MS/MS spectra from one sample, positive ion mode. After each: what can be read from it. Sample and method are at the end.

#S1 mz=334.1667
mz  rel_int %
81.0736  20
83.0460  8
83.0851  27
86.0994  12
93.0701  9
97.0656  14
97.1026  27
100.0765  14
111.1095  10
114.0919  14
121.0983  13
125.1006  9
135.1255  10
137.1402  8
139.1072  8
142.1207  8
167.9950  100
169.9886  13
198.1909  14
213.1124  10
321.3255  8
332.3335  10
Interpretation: Small ions: 114.0919 C6H12NO+, 100.0765 C5H10NO+, 97.0656 C6H9O+, 93.0701 C7H9+, 83.0851 C6H11+. Formula: undetermined. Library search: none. Retention time: 7.9 min.

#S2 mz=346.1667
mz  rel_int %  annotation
81.0691  4  C6H9+
83.0857  6  C6H11+
95.0862  4  C7H11+
109.1009  13  C8H13+
123.1170  15  C9H15+
137.1316  4  C10H17+
166.9845  3
167.9937  58
168.9949  4
169.9908  3
208.0258  8
234.0412  2  C11H8NO5+ loss of C8H16
346.1671  100  C19H24NO5+ precursor
Interpretation: Best ion formula, uncertain: C19H24NO5+. This spectrum alone may not be enough to confirm it. Confidence 0.50. Retention time: 8.0 min.

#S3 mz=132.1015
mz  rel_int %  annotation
86.0963  100  C5H12N+ loss of CH2O2
88.0032  6
107.0116  5
112.0187  6
117.9631  5
132.1025  32  C6H14NO2+ precursor
Interpretation: Best ion formula, uncertain: C6H14NO2+. A better scan would help confirm this. Confidence 0.68. Retention time: 8.2 min.
Ranked candidates for C6H13NO2 [M+H]+: Leucine, CC(C)CC(N)C(=O)O, p=38%; Isoleucine, CCC(C)C(N)C(=O)O, p=6%; not listed, p=56%

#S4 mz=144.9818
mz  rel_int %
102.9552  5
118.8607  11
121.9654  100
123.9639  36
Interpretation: Best ion formula, uncertain: C2H7ClO3P+. Some main peaks are unassigned, so the spectrum may be mixed. Retention time: 8.2 min.

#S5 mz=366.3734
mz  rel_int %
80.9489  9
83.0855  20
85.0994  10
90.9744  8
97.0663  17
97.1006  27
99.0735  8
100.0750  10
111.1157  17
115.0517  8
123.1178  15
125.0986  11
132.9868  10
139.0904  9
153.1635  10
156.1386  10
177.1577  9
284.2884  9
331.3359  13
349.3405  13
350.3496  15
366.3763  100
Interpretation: Neutral losses: H2O + NH3 to 331.3359. Small ions: 153.1635 C11H21+, 123.1178 C9H15+, 97.1006 C7H13+, 83.0855 C6H11+. Formula: undetermined. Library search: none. Retention time: 8.6 min.

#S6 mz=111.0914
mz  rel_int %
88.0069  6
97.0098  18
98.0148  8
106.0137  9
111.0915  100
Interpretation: Best ion formula, uncertain: C6H11N2+. A better scan would help confirm this. Retention time: 9.6 min.

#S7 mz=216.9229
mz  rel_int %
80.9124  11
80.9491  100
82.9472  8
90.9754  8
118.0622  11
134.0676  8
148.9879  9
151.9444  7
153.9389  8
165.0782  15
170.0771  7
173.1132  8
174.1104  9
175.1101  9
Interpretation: Reads as salt cluster ion (C2O2ClF3Na3+). A better scan would help confirm this. Confidence 0.95. Retention time: 9.6 min.

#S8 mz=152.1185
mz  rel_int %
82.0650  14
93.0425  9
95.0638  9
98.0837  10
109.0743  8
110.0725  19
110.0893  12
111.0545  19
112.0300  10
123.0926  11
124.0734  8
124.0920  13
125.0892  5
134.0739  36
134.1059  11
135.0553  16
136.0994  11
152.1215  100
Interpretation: Neutral losses: C3H6 to 110.0725. Small ions: 123.0926 C7H11N2+, 82.0650 C5H8N+. Formula: undetermined. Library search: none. Retention time: 10.0 min.

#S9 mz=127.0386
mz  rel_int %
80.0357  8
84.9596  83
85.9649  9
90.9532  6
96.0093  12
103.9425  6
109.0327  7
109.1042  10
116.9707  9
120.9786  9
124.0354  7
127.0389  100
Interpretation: Best ion formula, uncertain: C6H7O3+. A better scan would help confirm this. Retention time: 10.4 min.

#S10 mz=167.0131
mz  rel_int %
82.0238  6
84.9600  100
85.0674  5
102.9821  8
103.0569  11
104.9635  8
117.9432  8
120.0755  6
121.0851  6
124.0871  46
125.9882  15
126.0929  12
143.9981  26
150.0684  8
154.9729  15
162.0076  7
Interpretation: Reads as inorganic or metal-containing ion. Confidence 0.80. Retention time: 10.6 min.

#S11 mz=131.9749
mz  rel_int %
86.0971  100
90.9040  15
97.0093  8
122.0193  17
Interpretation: Reads as iron adduct ion (FeC2H6NO2+). A better scan would help confirm this. Confidence 0.91. Retention time: 11.2 min.

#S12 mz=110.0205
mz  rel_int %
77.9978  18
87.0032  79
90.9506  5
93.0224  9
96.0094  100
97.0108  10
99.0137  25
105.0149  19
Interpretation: Reads as magnesium adduct ion (MgC2H4N3O+). A better scan would help confirm this. Confidence 0.90. Retention time: 11.5 min.

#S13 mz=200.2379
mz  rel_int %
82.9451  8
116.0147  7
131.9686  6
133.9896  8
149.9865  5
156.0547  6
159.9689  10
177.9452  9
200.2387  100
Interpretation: Best ion formula, uncertain: C13H30N+. Retention time: 12.1 min.

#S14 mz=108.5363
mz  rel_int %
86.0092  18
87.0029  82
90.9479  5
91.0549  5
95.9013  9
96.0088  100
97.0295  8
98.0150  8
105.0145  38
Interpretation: Formula: undetermined. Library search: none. Retention time: 12.6 min.

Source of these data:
Mass spectrometer: maXis 4G
Study design: Bacterial isolates cultured from American Gut bloom samples on a plate were analysed by direct injection of untreated culture supernatant. The design is a survey of isolates with solvent and plate blanks, without a treatment comparison.
Run details: run type: blank; method: direct injection, maXis 4G
Project: AMG Bloom Attack untreated supernatant
